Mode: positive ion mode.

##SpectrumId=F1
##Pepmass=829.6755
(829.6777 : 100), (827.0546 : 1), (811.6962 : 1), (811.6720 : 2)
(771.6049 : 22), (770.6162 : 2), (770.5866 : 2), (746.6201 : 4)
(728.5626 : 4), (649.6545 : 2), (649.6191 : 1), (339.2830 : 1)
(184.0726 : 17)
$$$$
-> Tentative composition C47H94N2O7P+. This scan alone may not settle the call. Retention time: 7.2 min.

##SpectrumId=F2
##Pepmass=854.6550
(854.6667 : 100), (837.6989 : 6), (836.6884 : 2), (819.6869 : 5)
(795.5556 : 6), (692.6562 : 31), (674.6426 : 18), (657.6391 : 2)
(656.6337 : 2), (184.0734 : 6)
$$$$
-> Tentative composition C52H88NO8+. Another ion of the same compound would help confirm this. Retention time: 8.0 min.

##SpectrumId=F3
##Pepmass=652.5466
(652.5508 : 100) (precursor), (634.6226 : 62), (616.6312 : 2), (616.5977 : 7)
(604.5955 : 2), (575.5023 : 10) (C37H67O4+ loss of C2H7NO2), (547.4706 : 28) (C35H63O4+), (409.3342 : 3)
(407.3165 : 14) (C25H43O4+), (381.3013 : 29) (C23H41O4+), (379.2840 : 17) (C23H39O4+), (355.2824 : 18) (C21H39O4+)
(353.2700 : 4), (285.2969 : 2), (284.2990 : 2), (282.2734 : 1)
(264.2664 : 7) (C18H34N+), (263.2335 : 2), (250.2593 : 1)
$$$$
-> Composition C39H74NO6+; not identified further. Likely class: Glycerolipids. Retention time: 8.0 min.

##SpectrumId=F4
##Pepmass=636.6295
(636.6324 : 48) (precursor), (618.6140 : 100) (C41H80NO2+ loss of H2O), (600.6120 : 10), (588.6086 : 2)
(282.2840 : 6), (264.2678 : 31) (C18H34N+), (252.2699 : 3), (250.2481 : 2)
$$$$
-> Tentatively the lipid Cer 41:1;O2 (C41H81NO3, [M+H]+). Retention time: 8.2 min.

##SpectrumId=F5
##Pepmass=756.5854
(756.5922 : 100) (precursor), (738.6097 : 28), (737.6415 : 1), (736.6025 : 1)
(697.4813 : 1), (615.5391 : 5), (594.5811 : 13) (C38H76NO3+), (593.5750 : 1)
(576.5630 : 16), (575.5588 : 3), (574.5554 : 1) (C38H72NO2+), (573.4869 : 1)
(558.5460 : 2) (C34H72NO4+), (551.5069 : 1), (311.2550 : 1), (264.2578 : 1)
(263.2560 : 3), (262.2536 : 3) (C18H32N+), (184.0725 : 12) (C5H15NO4P+)
$$$$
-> Tentative composition C43H83NO7P+. Retention time: 7.0 min.

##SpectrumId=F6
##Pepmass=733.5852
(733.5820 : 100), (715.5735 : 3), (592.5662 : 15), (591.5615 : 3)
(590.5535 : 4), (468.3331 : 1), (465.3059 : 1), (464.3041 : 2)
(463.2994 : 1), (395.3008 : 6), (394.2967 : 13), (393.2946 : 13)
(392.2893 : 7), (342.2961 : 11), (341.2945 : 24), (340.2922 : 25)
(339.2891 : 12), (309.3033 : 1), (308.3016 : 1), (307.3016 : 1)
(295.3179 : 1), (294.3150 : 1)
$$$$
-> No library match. No formula scored well. Losses from the precursor: H2O to 715.5735, C2H8NO4P to 592.5662. Retention time: 7.8 min.

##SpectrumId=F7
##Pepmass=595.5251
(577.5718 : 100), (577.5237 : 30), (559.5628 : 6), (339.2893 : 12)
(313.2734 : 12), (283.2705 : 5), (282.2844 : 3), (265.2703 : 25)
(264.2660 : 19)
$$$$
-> Tentative composition C37H71O5+. Much of the strong signal is not assigned to this ion. Retention time: 8.0 min.

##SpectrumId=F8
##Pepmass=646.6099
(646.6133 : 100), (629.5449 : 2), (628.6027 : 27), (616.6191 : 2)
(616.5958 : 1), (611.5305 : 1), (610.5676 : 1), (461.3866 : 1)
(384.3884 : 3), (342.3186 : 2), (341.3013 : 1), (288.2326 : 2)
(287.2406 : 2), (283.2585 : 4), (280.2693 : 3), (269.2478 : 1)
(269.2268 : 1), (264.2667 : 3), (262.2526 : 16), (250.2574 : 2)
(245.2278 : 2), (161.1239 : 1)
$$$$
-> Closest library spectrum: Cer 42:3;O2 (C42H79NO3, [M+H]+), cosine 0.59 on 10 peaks; too weak to name it. Ranked ion formulas (unconfirmed): C42H80NO3+, score 0.91. If right, neutral C42H79NO3, [M+H]+. Under C42H80NO3+: peaks explained: 628.6027 C42H78NO2+, 288.2326 C19H30NO+, 269.2268 C20H29+, 264.2667 C18H34N+, 262.2526 C18H32N+. Retention time: 8.0 min.

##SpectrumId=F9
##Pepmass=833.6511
(833.6533 : 100) (precursor), (788.6141 : 2) (C45H86N2NaO5P+•), (774.5768 : 11) (C44H82NNaO6P+ loss of C3H9N), (746.5692 : 12)
(653.6029 : 2), (650.5828 : 6), (648.5953 : 4), (605.5491 : 16)
(184.0724 : 3)
$$$$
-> Ion C47H91N2NaO6P+, likely [M+Na]+ of C47H91N2O6P; structure open. Retention time: 7.5 min.

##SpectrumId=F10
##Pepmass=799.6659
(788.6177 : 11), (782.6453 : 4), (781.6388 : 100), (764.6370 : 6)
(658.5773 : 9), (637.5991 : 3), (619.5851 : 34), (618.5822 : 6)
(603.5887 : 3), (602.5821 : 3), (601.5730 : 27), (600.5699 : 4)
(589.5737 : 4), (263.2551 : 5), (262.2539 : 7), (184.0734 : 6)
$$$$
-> Composition C46H92N2O6P+; not identified further. This scan alone may not settle the call. Retention time: 7.4 min.

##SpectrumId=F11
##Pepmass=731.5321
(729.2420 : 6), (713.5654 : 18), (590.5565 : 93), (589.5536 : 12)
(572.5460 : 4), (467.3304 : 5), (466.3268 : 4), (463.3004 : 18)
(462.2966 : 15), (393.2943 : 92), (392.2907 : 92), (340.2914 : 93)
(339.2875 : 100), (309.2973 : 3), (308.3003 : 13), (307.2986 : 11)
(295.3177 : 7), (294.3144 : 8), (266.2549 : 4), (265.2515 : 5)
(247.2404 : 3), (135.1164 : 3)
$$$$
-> Tentatively the lipid PE 34:3 (C39H72NO8P, [M+NH4]+). Retention time: 7.8 min.

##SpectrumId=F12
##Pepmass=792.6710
(792.6684 : 100) (precursor), (790.1384 : 2), (630.6176 : 9) (C42H80NO2+), (614.6227 : 5) (C42H80NO+)
(612.6069 : 18) (C42H78NO+), (600.6070 : 3) (C41H78NO+), (444.3308 : 1) (C24H46NO6+), (366.3733 : 1)
(282.2790 : 3) (C18H36NO+), (264.2679 : 17) (C18H34N+), (252.2683 : 2) (C17H34N+)
$$$$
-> Tentatively the lipid HexCer 42:2;O2 (C48H91NO8, [M+H-H2O]+). Retention time: 7.9 min.

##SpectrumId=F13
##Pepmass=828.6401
(811.6849 : 6), (810.6758 : 7), (793.6770 : 4), (666.6393 : 100) (C42H84NO4+)
(648.6287 : 51) (C42H82NO3+), (630.6145 : 5) (C42H80NO2+), (184.0726 : 7) (C5H15NO4P+)
$$$$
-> Tentative composition C47H91NO8P+. This scan alone may not settle the call. Retention time: 8.1 min.

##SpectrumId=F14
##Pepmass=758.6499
(740.6339 : 3), (596.5969 : 100) (C38H78NO3+), (578.5874 : 53) (C38H76NO2+), (312.3261 : 3)
(284.2954 : 4) (C18H38NO+), (184.0728 : 10)
$$$$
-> Likely the lipid HexCer 38:0;O2 (C44H87NO8, [M+H]+). Retention time: 7.6 min.

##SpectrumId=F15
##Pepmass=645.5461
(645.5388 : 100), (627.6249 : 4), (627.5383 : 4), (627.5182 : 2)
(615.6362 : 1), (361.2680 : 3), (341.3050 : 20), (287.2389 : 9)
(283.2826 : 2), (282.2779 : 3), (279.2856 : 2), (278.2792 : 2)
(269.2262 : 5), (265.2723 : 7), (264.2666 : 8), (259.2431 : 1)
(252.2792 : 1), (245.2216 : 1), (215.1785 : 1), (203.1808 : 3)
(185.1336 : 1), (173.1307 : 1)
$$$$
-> Tentative composition C41H73O5+. Another ion of the same compound would help confirm this. Retention time: 8.2 min.

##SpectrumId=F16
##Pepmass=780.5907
(780.5876 : 100) (precursor), (762.5795 : 2), (639.5685 : 19) (C43H75O3+), (512.3093 : 5) (C27H47NO6P+)
(392.2911 : 26), (389.3040 : 53) (C25H41O3+), (307.2989 : 2), (294.3145 : 1)
$$$$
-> Tentatively the lipid PE O-40:5 (C45H82NO7P, [M+H]+). Retention time: 7.8 min.

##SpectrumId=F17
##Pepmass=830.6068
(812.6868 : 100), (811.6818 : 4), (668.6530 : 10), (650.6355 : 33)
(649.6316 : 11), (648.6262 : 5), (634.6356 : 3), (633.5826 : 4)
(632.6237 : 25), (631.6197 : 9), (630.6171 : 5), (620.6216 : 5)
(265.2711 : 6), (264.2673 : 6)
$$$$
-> Composition C47H86NNaO7P+; not identified further. Another ion of the same compound would help confirm this. Retention time: 8.2 min.

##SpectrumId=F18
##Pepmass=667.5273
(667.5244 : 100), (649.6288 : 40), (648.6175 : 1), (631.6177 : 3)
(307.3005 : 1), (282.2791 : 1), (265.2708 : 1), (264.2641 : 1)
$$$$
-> Composition C41H72NaO5+; not identified further. Another ion of the same compound would help confirm this. Retention time: 8.1 min.

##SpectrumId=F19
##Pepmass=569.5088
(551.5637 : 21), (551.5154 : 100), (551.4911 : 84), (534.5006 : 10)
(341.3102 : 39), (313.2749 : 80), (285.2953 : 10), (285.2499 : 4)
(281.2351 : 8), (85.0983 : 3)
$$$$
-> Tentative composition C35H69O5+. This scan alone may not settle the call. Retention time: 7.1 min.

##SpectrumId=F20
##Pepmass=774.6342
(633.5799 : 100) (C41H77O4+), (184.0725 : 11) (C5H15NO4P+)
$$$$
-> Likely the lipid PC O-36:1 (C44H88NO7P, [M+H]+). This scan alone may not settle the call. Retention time: 8.0 min.

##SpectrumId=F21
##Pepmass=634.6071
(634.6100 : 100) (precursor), (632.5731 : 1), (616.5991 : 18) (C41H78NO2+ loss of H2O), (604.6103 : 4)
(604.5812 : 1), (370.3723 : 1), (282.2779 : 2) (C18H36NO+), (264.2665 : 14) (C18H34N+)
(252.2675 : 4) (C17H34N+), (250.2527 : 2) (C17H32N+), (247.2421 : 1)
$$$$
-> Tentatively the lipid Cer 41:2;O2 (C41H79NO3, [M+H]+). Retention time: 8.0 min.

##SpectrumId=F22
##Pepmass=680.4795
(680.4790 : 15) (precursor), (663.4523 : 100) (C42H64O4P+ loss of NH3), (607.3900 : 38) (C38H56O4P+ loss of C4H11N), (551.3271 : 26) (C34H48O4P+)
(495.2652 : 19) (C30H40O4P+), (439.2017 : 5) (C26H32O4P+)
$$$$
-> [M+NH4]+ of C42H63O4P; best candidate, uncertain: Tris(2,4-di-tert-butylphenyl)phosphate, CC(C)(C)c1ccc(OP(=O)(Oc2ccc(C(C)(C)C)cc2C(C)(C)C)Oc2ccc(C(C)(C)C)cc2C(C)(C)C)c(C(C)(C)C)c1. Likely class: Organic phosphoric acids and derivatives. Retention time: 7.6 min.
Ranked candidates for C42H63O4P [M+NH4]+: Tris(2,4-di-tert-butylphenyl)phosphate, CC(C)(C)c1ccc(OP(=O)(Oc2ccc(C(C)(C)C)cc2C(C)(C)C)Oc2ccc(C(C)(C)C)cc2C(C)(C)C)c(C(C)(C)C)c1 0.61; tris(3,5-ditert-butylphenyl) phosphate, CC(C)(C)c1cc(OP(=O)(Oc2cc(C(C)(C)C)cc(C(C)(C)C)c2)Oc2cc(C(C)(C)C)cc(C(C)(C)C)c2)cc(C(C)(C)C)c1 0.04; none of these 0.35

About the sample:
Organism or sample type: Mus musculus
Sample: treatment: high-fat diet, diet reversed to control; material: sciatic nerve; strain: C57BL/6; time: 24 weeks of age
Project: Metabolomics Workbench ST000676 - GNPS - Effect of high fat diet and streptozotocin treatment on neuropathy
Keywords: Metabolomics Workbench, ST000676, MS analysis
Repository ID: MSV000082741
